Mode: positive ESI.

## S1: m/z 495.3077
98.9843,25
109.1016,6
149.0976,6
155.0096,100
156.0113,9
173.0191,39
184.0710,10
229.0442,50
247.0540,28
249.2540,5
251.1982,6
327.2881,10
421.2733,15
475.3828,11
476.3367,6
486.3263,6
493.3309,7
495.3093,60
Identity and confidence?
Probably LPG O-18:2, C24H47O8P, as [M+H]+. tR 8.4 min.
Annotated peaks: m/z 98.9843 H4O4P+; m/z 109.1016 C8H13+; m/z 155.0096 C3H8O5P+; m/z 173.0191 C3H10O6P+; m/z 251.1982 C16H27O2+; m/z 327.2881 C20H39O3+ loss of C4H9O5P; m/z 495.3093 precursor

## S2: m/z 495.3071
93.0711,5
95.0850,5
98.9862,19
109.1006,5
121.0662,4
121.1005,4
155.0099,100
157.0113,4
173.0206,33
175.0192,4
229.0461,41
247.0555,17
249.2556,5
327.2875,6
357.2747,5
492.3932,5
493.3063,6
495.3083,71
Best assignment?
Probably LPG O-18:2, C24H47O8P, as [M+H]+. tR 8.4 min.
Annotated peaks: m/z 95.0850 C7H11+; m/z 109.1006 C8H13+; m/z 121.1005 C9H13+; m/z 155.0099 C3H8O5P+; m/z 173.0206 C3H10O6P+; m/z 229.0461 C6H14O7P+; m/z 247.0555 C6H16O8P+; m/z 249.2556 C18H33+; m/z 327.2875 C20H39O3+ loss of C4H9O5P

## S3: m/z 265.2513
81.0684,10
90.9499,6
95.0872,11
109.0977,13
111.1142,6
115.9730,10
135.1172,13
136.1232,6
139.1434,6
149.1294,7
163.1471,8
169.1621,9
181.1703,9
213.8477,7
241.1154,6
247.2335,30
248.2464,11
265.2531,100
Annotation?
The ion is C18H33O+. tR 8.4 min.

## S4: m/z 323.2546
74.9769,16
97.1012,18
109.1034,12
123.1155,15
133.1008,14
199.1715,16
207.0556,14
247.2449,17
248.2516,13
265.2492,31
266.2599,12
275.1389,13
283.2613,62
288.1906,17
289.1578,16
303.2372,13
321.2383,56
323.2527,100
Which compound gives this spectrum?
Small ions: 97.1012 C7H13+. Formula: undetermined. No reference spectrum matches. tR 8.5 min.

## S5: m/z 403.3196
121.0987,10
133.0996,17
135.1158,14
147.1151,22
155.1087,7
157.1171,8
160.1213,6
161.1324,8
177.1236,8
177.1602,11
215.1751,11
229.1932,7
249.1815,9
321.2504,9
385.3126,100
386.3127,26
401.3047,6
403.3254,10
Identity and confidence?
The ion is C26H43O3+. This scan alone may not settle the call. tR 8.5 min.

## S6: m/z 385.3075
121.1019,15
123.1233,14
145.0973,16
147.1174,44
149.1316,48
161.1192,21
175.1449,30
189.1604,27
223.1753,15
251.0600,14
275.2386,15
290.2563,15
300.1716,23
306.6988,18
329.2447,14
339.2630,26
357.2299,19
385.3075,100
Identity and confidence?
The ion is C26H41O2+. This scan alone may not settle the call. Some main peaks are unassigned, so the spectrum may be mixed. tR 8.5 min.

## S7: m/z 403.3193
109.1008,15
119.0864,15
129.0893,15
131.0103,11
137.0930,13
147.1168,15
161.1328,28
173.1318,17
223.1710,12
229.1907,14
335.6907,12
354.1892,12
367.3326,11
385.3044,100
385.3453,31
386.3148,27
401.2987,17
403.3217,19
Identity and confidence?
The ion is C26H43O3+. tR 8.6 min.

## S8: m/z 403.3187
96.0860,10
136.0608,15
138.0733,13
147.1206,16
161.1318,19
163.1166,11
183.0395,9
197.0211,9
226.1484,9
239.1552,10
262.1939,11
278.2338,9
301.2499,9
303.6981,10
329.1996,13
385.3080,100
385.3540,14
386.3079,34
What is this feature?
The ion is C26H43O3+. tR 8.6 min.

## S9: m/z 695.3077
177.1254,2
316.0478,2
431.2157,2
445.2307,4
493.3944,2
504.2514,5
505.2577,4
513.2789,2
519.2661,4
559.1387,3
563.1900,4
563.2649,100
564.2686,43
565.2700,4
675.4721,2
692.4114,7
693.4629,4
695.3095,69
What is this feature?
Likely formula C39H42N4O8 ([M+H]+, ion C39H43N4O8+). tR 8.6 min.
Chance of each structure for C39H42N4O8 [M+H]+: C=Cc1c(C)c2cc3[nH]c(cc4nc(cc5nc(cc1[nH]2)C(C)=C5CCC(=O)OC1OC(CO)C(O)C1O)C(CCC(=O)O)=C4C)c(C)c3C=C, p=41%; C=CC1=C(C)C2=CC3=NC(=CC4=NC(=CC5=NC(=CC1=N2)C(C)=C5CC)C(C)=C4CCC(=O)O)C(CCC(=O)OC1OCC(O)C(O)C1O)=C3C (in silico), p=3%; other, p=56%
Annotated peaks: m/z 504.2514 C34H34NO3+ loss of C5H9N3O5; m/z 563.1900 C32H27N4O6+ loss of C7H16O2; m/z 563.2649 C34H35N4O4+ loss of C5H8O4; m/z 695.3095 precursor

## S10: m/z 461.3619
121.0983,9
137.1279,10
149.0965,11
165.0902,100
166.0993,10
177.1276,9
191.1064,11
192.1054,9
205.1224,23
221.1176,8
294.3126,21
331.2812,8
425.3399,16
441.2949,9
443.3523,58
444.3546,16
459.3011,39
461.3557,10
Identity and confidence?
Tentative composition C29H49O4+. tR 8.6 min.
Chance of each structure for C29H48O4 [M+H]+: 13'-carboxy-alpha-tocopherol, Cc1c(C)c2c(c(C)c1O)CCC(C)(CCCC(C)CCCC(C)CCCC(C)C(=O)O)O2, p=37%; other, p=63%
Annotated peaks: m/z 149.0965 C10H13O+; m/z 165.0902 C10H13O2+; m/z 166.0993 C10H14O2+•; m/z 177.1276 C12H17O+; m/z 191.1064 C12H15O2+; m/z 205.1224 C13H17O2+; m/z 221.1176 C13H17O3+; m/z 331.2812 C19H39O4+ loss of C10H10; m/z 425.3399 C29H45O2+ loss of 2 H2O; m/z 443.3523 C29H47O3+ loss of H2O; m/z 461.3557 precursor

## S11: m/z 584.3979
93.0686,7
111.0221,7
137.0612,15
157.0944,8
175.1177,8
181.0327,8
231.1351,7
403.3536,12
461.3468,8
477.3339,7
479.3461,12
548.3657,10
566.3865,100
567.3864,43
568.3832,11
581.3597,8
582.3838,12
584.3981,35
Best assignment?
Mass differences fit H2O to 566.3865. Formula: undetermined. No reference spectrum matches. tR 8.6 min.

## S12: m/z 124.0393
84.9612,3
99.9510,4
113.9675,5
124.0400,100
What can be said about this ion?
Tentative composition C6H6NO2+. This scan alone may not settle the call. tR 8.6 min.

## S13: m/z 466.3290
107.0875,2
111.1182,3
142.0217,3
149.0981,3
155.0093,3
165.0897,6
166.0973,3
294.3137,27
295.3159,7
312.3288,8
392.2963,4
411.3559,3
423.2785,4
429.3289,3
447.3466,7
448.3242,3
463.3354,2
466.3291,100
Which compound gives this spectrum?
A weak lead: LPE O-18:1, C23H48NO6P, [M+H]+. tR 8.6 min.

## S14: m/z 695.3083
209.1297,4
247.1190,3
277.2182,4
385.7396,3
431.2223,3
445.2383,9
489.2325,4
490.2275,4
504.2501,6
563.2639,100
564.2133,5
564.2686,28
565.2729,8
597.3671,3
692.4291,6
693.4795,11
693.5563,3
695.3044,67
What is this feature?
Likely formula C39H42N4O8 ([M+H]+, ion C39H43N4O8+). tR 8.7 min.
Chance of each structure for C39H42N4O8 [M+H]+: C=Cc1c(C)c2cc3[nH]c(cc4nc(cc5nc(cc1[nH]2)C(C)=C5CCC(=O)OC1OC(CO)C(O)C1O)C(CCC(=O)O)=C4C)c(C)c3C=C, p=41%; C=CC1=C(C)C2=CC3=NC(=CC4=NC(=CC5=NC(=CC1=N2)C(C)=C5CC)C(C)=C4CCC(=O)O)C(CCC(=O)OC1OCC(O)C(O)C1O)=C3C (in silico), p=3%; other, p=56%
Annotated peaks: m/z 563.2639 C34H35N4O4+ loss of C5H8O4; m/z 695.3044 precursor

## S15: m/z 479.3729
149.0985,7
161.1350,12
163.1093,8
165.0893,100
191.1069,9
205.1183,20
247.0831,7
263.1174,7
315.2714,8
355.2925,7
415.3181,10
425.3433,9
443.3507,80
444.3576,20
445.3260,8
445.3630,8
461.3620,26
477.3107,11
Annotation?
Tentative composition C29H51O5+. tR 8.7 min.
Annotated peaks: m/z 165.0893 C10H13O2+; m/z 191.1069 C12H15O2+; m/z 415.3181 C27H43O3+ loss of C2H8O2; m/z 443.3507 C29H47O3+ loss of 2 H2O; m/z 444.3576 C29H48O3+•; m/z 461.3620 C29H49O4+ loss of H2O

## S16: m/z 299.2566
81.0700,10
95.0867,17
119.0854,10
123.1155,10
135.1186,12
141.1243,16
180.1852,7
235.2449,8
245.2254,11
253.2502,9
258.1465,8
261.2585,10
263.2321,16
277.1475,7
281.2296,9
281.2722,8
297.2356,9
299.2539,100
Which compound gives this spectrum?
Mass differences fit CH2O2 to 253.2502, 3 H2O to 245.2254. Small ions: 81.0700 C6H9+. Formula: undetermined. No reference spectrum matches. tR 8.7 min.

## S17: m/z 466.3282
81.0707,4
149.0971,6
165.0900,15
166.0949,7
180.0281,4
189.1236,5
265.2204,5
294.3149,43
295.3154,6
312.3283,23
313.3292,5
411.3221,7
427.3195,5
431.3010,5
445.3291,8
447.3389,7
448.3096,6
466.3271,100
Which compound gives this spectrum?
The ion is C23H49NO6P+. tR 8.7 min.

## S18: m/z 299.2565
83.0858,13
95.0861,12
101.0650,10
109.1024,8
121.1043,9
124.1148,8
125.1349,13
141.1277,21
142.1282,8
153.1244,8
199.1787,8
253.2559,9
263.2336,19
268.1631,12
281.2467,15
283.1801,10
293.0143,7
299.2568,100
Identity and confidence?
The ion is C18H35O3+. tR 8.7 min.

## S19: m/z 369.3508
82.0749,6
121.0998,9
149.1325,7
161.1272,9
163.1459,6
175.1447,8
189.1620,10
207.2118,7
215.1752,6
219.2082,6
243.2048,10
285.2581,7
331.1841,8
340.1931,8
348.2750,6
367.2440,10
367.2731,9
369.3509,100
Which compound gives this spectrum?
Tentative composition C27H45+. This scan alone may not settle the call. tR 8.8 min.

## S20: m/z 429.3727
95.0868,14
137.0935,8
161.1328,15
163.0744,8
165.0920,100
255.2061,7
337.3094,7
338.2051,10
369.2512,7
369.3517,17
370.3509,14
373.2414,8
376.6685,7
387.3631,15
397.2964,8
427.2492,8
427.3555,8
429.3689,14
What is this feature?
Tentative composition C29H49O2+. tR 8.8 min.

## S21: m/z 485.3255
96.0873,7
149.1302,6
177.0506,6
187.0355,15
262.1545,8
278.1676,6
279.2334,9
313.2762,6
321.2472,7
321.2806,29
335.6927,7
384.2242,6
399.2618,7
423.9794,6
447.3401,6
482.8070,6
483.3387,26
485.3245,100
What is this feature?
Tentative composition C30H45O5+. tR 8.8 min.

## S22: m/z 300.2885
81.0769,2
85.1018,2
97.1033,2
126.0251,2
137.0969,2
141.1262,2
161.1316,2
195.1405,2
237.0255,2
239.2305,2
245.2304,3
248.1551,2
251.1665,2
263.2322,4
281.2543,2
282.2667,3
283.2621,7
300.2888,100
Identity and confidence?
The ion is C18H38NO2+. tR 8.8 min.

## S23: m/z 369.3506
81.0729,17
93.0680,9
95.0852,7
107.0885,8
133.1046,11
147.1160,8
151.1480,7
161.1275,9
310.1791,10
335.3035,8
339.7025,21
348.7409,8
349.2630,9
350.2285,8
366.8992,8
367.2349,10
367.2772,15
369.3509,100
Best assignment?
Tentative composition C27H45+. This scan alone may not settle the call. tR 8.8 min.

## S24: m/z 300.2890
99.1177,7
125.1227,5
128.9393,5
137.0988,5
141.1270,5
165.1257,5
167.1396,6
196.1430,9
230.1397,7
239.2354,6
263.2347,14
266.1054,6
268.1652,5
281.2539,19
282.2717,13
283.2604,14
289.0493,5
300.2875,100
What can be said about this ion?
The ion is C18H38NO2+. tR 8.8 min.

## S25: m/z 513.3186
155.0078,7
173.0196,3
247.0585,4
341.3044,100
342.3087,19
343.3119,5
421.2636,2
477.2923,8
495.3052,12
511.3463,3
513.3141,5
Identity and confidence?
Probably LPG 18:0, C24H49O9P, as [M+H]+. tR 8.8 min.
Annotated peaks: m/z 341.3044 C21H41O3+ loss of C3H9O6P; m/z 495.3052 C24H48O8P+ loss of H2O; m/z 513.3141 precursor

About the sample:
Organism or sample type: Mus musculus
MS platform: maXis
Study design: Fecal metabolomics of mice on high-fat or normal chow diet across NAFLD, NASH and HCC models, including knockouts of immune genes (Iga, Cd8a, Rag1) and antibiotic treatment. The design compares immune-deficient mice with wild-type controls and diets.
This injection: method: reverse phase C18, ESI positive, maXis Impact HD; strain: FVB; extract: ethanol-water (9:1); material: feces; treatment: high-fat diet; antibiotics: none; health: FVB, NASH driven HCC, no IgA; genotype: Iga knockout; time: 5 months
Project: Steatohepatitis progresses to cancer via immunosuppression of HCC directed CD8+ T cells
